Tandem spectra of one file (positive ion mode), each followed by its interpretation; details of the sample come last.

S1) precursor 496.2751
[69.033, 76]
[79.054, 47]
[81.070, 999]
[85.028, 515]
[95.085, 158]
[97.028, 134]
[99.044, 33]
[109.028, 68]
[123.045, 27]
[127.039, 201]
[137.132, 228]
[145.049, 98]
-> Tentatively Jasminoside N, CC(C)=CCCC(C)=CCOC1OC(COC2OC(CO)C(O)C(O)C2O)C(O)C(O)C1O or a related isomer (C22H38O11, [M+NH4]+). Likely class: Prenol lipids. (p = 0.51). RT = 365 s.
Possible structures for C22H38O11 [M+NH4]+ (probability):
0.12 Jasminoside N, CC(C)=CCCC(C)=CCOC1OC(COC2OC(CO)C(O)C(O)C2O)C(O)C(O)C1O
0.09 C=CC(C)(CCC=C(C)C)OC1OC(CO)C(OC2OC(CO)C(O)C(O)C2O)C(O)C1O
0.06 CC(C)=CCCC(C)=CCOC1OC(CO)C(OC2OC(CO)C(O)C(O)C2O)C(O)C1O
0.03 C=CC(C)(CCC=C(C)C)OC1OC(COC2OC(CO)C(O)C(O)C2O)C(O)C(O)C1O (in silico)
0.70 not listed
Annotated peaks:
69.033 = C4H5O+
79.054 = C6H7+
81.070 = C6H9+
85.028 = C4H5O2+
95.085 = C7H11+
97.028 = C5H5O2+
109.028 = C6H5O2+
127.039 = C6H7O3+
137.132 = C10H17+
145.049 = C6H9O4+

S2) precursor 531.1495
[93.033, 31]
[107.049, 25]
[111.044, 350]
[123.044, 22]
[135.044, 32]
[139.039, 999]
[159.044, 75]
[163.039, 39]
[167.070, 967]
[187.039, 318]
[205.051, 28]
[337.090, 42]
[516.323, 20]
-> Best ion formula, uncertain: C26H27O12+. (p = 0.57). RT = 365 s.
Annotated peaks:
111.044 = C6H7O2+
139.039 = C7H7O3+
159.044 = C10H7O2+
167.070 = C9H11O3+
187.039 = C11H7O3+
337.090 = C16H17O8+ (C10H10O4 lost)

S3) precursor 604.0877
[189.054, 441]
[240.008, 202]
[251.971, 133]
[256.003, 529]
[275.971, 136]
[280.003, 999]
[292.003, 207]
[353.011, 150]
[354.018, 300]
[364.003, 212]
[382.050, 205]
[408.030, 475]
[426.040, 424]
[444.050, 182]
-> Ranked ion formulas (unconfirmed): C28H23NNaO11S+ (100% of fragment height). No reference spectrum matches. RT = 365 s

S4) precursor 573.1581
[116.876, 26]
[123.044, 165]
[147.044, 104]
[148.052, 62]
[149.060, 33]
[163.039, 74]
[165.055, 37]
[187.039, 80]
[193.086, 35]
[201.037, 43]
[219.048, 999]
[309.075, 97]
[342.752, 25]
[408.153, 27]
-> Best ion formula, uncertain: C26H30NaO13+. (p = 0.64). RT = 365 s.
Annotated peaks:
123.044 = C7H7O2+
147.044 = C9H7O2+
163.039 = C9H7O3+
187.039 = C11H7O3+
201.037 = C6H10NaO6+
219.048 = C6H12NaO7+
309.075 = C18H13O5+

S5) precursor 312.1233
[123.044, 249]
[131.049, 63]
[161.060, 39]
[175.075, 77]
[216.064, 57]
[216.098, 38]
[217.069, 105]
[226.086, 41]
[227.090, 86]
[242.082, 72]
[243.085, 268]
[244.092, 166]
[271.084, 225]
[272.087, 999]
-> Best ion formula, uncertain: C18H18NO4+. Much of the strong signal is not assigned to this ion. RT = 366 s

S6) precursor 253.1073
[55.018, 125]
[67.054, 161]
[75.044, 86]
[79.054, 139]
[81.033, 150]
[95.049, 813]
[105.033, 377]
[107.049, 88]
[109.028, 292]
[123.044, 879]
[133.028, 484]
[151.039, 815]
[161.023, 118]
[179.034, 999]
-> Likely formula C13H16O5 ([M+H]+, ion C13H17O5+). (p = 0.85). RT = 368 s.
Annotated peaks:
55.018 = C3H3O+ (C10H14O4 lost)
67.054 = C5H7+ (C8H10O5 lost)
75.044 = C3H7O2+ (C10H10O3 lost)
79.054 = C6H7+ (C7H10O5 lost)
81.033 = C5H5O+ (C8H12O4 lost)
95.049 = C6H7O+ (C7H10O4 lost)
105.033 = C7H5O+ (C6H12O4 lost)
107.049 = C7H7O+ (C6H10O4 lost)
109.028 = C6H5O2+ (C7H12O3 lost)
123.044 = C7H7O2+ (C6H10O3 lost)
133.028 = C8H5O2+ (C5H12O3 lost)
151.039 = C8H7O3+ (C5H10O2 lost)
179.034 = C9H7O4+ (C4H10O lost)

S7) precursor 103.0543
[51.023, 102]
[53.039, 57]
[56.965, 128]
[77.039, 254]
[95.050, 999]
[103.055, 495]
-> Composition C8H7+; not identified further. Much of the strong signal is not assigned to this ion. RT = 368 s

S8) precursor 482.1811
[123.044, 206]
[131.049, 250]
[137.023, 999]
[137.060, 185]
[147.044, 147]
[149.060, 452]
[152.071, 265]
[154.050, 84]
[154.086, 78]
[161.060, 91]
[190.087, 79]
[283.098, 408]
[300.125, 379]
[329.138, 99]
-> Fragments with one fitting formula: 154.086 C8H12NO2+, 154.050 C7H8NO3+, 152.071 C8H10NO2+, 137.060 C8H9O2+, 123.044 C7H7O2+. No confident formula. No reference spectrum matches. RT = 371 s

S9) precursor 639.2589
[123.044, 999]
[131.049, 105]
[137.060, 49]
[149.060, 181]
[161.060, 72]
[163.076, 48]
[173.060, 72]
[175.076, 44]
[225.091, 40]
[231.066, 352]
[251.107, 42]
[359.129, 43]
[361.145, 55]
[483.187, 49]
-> Best ion formula, uncertain: C38H39O9+. (p = 0.51). RT = 371 s.
Annotated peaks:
123.044 = C7H7O2+
131.049 = C9H7O+
137.060 = C8H9O2+
149.060 = C9H9O2+
161.060 = C10H9O2+
163.076 = C10H11O2+
173.060 = C11H9O2+
231.066 = C13H11O4+
251.107 = C17H15O2+

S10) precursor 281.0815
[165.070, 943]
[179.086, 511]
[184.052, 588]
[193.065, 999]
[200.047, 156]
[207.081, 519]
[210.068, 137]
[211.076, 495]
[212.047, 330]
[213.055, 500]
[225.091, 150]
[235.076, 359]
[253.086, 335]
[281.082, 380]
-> Likely formula C17H12O4 ([M+H]+, ion C17H13O4+). (p = 0.87). RT = 373 s.
Annotated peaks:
165.070 = C13H9+ (C4H4O4 lost)
179.086 = C14H11+ (C3H2O4 lost)
184.052 = C12H8O2+•
193.065 = C14H9O+ (C3H4O3 lost)
200.047 = C12H8O3+•
207.081 = C15H11O+ (C2H2O3 lost)
210.068 = C14H10O2+•
211.076 = C14H11O2+ (C3H2O2 lost)
212.047 = C13H8O3+•
213.055 = C13H9O3+ (C4H4O lost)
225.091 = C15H13O2+ (C2O2 lost)
253.086 = C16H13O3+ (CO lost)
281.082 = precursor

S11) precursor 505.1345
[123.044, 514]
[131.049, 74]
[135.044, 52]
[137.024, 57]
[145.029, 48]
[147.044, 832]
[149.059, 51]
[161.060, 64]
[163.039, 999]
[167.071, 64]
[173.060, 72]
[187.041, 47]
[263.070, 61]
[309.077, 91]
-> Likely formula C24H24O12 ([M+H]+, ion C24H25O12+). (p = 0.88). RT = 373 s.
Annotated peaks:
123.044 = C7H7O2+
131.049 = C9H7O+
135.044 = C8H7O2+
137.024 = C7H5O3+
145.029 = C9H5O2+
147.044 = C9H7O2+
149.059 = C9H9O2+
161.060 = C10H9O2+
163.039 = C9H7O3+
167.071 = C9H11O3+
173.060 = C11H9O2+
263.070 = C17H11O3+

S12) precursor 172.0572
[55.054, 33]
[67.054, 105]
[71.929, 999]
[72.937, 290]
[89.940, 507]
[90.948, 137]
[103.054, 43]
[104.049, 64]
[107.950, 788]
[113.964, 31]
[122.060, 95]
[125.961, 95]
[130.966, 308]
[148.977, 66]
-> No confident formula. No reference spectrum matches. RT = 375 s

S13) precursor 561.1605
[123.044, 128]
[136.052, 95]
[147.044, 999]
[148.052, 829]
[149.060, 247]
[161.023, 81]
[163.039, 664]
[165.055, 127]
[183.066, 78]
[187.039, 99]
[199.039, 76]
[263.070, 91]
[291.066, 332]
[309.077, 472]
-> Likely formula C27H28O13 ([M+H]+, ion C27H29O13+). (p = 0.77). RT = 375 s.
Annotated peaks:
123.044 = C7H7O2+
147.044 = C9H7O2+
148.052 = C9H8O2+•
149.060 = C9H9O2+
161.023 = C9H5O3+
163.039 = C9H7O3+
165.055 = C9H9O3+
183.066 = C9H11O4+
187.039 = C11H7O3+
199.039 = C12H7O3+
263.070 = C17H11O3+

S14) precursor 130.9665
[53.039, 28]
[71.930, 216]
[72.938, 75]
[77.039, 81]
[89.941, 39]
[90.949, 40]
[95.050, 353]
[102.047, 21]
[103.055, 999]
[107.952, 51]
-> Reads as inorganic or metal-containing ion. This scan alone may not settle the call. (p = 0.78). RT = 379 s

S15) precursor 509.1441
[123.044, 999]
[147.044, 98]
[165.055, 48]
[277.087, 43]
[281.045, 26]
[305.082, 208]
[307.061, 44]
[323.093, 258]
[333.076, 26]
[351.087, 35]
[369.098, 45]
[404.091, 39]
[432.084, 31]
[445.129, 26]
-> Best ion formula, uncertain: C27H25O10+. (p = 0.58). RT = 380 s.
Possible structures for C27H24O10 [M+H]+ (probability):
0.14 COc1cc(C2CC(=O)Oc3cc(O)c4c(c32)OC(c2ccc(O)c(O)c2)C(O)C4)ccc1OC(C)=O
0.86 not listed
Annotated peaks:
123.044 = C7H7O2+
147.044 = C9H7O2+
165.055 = C9H9O3+
307.061 = C18H11O5+

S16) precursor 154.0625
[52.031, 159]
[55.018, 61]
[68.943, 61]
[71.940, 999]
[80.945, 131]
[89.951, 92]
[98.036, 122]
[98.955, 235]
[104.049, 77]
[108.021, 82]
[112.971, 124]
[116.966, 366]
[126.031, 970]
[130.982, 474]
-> Precursor loses C2H4 to 126.031. Fragments with one fitting formula: 104.049 C7H6N+, 55.018 C3H3O+. No confident formula. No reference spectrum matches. RT = 381 s

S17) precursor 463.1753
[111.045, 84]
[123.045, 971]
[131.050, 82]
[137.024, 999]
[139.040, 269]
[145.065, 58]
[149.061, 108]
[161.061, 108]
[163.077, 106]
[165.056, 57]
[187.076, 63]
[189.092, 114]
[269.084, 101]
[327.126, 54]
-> Best ion formula, uncertain: C27H27O7+. This ion alone may not settle the call. RT = 381 s

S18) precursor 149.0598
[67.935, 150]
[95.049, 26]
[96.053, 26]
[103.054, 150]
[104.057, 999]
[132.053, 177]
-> Best ion formula, uncertain: C9H9O2+. Possibly formed in the source. Much of the strong signal is not assigned to this ion. RT = 382 s

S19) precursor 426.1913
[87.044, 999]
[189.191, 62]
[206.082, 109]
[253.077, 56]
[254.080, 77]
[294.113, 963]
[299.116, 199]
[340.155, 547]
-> Best ion formula, uncertain: C24H28NO6+. (p = 0.54). RT = 382 s.
Annotated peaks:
87.044 = C4H7O2+
254.080 = C15H12NO3+ (C9H16O3 lost)
340.155 = C20H22NO4+ (C4H6O2 lost)

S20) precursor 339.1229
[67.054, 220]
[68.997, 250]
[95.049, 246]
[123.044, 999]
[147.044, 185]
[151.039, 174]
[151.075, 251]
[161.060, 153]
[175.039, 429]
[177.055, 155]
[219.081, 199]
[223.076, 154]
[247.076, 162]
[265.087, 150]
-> Likely formula C20H18O5 ([M+H]+, ion C20H19O5+). (p = 0.75). RT = 384 s.
Annotated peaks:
67.054 = C5H7+
68.997 = C3HO2+
95.049 = C6H7O+
123.044 = C7H7O2+
147.044 = C9H7O2+ (C11H12O3 lost)
151.039 = C8H7O3+ (C12H12O2 lost)
151.075 = C9H11O2+ (C11H8O3 lost)
161.060 = C10H9O2+ (C10H10O3 lost)
175.039 = C10H7O3+ (C10H12O2 lost)
177.055 = C10H9O3+ (C10H10O2 lost)
219.081 = C16H11O+ (C4H8O4 lost)
223.076 = C15H11O2+ (C5H8O3 lost)
265.087 = C17H13O3+ (C3H6O2 lost)

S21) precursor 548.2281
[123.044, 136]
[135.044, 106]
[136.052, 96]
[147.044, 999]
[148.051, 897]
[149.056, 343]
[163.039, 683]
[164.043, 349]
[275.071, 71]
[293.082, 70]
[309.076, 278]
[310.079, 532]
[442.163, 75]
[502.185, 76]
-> Fragments with one fitting formula: 123.044 C7H7O2+. Ranked ion formulas (unconfirmed): C23H38N3O10S+ (100% of fragment height). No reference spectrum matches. RT = 384 s

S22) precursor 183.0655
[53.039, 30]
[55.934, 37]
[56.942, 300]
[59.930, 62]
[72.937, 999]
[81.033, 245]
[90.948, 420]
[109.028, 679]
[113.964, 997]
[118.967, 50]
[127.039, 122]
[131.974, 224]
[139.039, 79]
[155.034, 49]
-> Likely formula C9H10O4 ([M+H]+, ion C9H11O4+). Much of the strong signal is not assigned to this ion. RT = 386 s

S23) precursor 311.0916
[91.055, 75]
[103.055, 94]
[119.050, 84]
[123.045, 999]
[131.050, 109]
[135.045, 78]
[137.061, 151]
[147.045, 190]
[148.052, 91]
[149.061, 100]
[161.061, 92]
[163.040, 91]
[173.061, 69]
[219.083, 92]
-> Composition C18H15O5+; not identified further. This scan alone may not settle the call. (p = 0.98). RT = 389 s.
Annotated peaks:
91.055 = C7H7+
103.055 = C8H7+
119.050 = C8H7O+ (C10H8O4 lost)
123.045 = C7H7O2+ (C11H8O3 lost)
131.050 = C9H7O+ (C9H8O4 lost)

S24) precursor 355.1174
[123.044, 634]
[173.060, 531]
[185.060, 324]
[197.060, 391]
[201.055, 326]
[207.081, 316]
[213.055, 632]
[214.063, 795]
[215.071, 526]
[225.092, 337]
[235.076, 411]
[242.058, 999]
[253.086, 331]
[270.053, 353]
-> Likely formula C20H18O6 ([M+H]+, ion C20H19O6+). (p = 0.84). RT = 389 s.
Annotated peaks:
123.044 = C7H7O2+
173.060 = C11H9O2+ (C9H10O4 lost)
185.060 = C12H9O2+ (C8H10O4 lost)
197.060 = C13H9O2+ (C7H10O4 lost)
201.055 = C12H9O3+ (C8H10O3 lost)
207.081 = C15H11O+ (C5H8O5 lost)
213.055 = C13H9O3+ (C7H10O3 lost)
214.063 = C13H10O3+•
215.071 = C13H11O3+ (C7H8O3 lost)
225.092 = C15H13O2+ (C5H6O4 lost)
235.076 = C16H11O2+ (C4H8O4 lost)
242.058 = C14H10O4+•
253.086 = C16H13O3+ (C4H6O3 lost)

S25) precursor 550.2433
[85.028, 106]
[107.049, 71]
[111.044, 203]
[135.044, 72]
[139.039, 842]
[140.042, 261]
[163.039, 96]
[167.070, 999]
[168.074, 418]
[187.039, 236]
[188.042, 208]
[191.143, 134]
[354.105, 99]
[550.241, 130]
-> Fragments with one fitting formula: 167.070 C9H11O3+, 139.039 C7H7O3+, 111.044 C6H7O2+, 107.049 C7H7O+, 85.028 C4H5O2+. No confident formula. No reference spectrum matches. RT = 390 s

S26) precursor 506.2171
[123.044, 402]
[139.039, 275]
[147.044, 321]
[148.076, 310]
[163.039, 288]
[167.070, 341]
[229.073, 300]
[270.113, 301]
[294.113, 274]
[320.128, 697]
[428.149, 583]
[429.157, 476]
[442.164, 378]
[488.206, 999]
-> Precursor loses H2O to 488.206. Ranked ion formulas (unconfirmed): C29H32NO7+ (96% of fragment height); C21H36N3O9S+ (100% of fragment height). If C29H32NO7+: assigned ions: 488.206 C29H30NO6+, 442.164 C27H24NO5+, 428.149 C26H22NO5+, 320.128 C20H18NO3+, 294.113 C18H16NO3+, 270.113 C16H16NO3+, 167.070 C9H11O3+, 163.039 C9H7O3+, 148.076 C9H10NO+, 147.044 C9H7O2+, 139.039 C7H7O3+, 123.044 C7H7O2+. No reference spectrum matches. RT = 391 s

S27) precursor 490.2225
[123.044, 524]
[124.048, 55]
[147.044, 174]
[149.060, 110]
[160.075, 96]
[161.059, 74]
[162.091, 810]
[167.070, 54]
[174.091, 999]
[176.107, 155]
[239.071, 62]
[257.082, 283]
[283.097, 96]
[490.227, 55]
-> Fragments with one fitting formula: 167.070 C9H11O3+, 123.044 C7H7O2+. No confident formula. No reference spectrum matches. RT = 393 s

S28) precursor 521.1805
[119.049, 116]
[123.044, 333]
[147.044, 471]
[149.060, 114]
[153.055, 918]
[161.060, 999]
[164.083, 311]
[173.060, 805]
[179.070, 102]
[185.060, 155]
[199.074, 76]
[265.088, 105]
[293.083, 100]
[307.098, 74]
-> Fragments with one fitting formula: 153.055 C8H9O3+, 123.044 C7H7O2+. No confident formula. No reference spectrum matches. RT = 395 s

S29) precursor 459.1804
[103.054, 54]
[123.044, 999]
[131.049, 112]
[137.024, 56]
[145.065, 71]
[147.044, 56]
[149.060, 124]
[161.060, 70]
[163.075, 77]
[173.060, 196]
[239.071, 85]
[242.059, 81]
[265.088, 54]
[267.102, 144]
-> Best ion formula, uncertain: C28H27O6+. (p = 0.81). RT = 396 s.
Annotated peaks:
103.054 = C8H7+
123.044 = C7H7O2+
131.049 = C9H7O+
137.024 = C7H5O3+
145.065 = C10H9O+
147.044 = C9H7O2+
149.060 = C9H9O2+
161.060 = C10H9O2+
163.075 = C10H11O2+
173.060 = C11H9O2+
267.102 = C17H15O3+ (C11H12O3 lost)

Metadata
Source: Piper
MS platform: Orbitrap ID-X
Preparation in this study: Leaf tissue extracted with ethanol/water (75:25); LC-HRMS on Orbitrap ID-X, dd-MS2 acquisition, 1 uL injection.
Material: leaf
Extract: ethanol/water 75:25
Method: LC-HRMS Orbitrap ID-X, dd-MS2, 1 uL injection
Dataset: Piper Plants LC-HRMS Screening
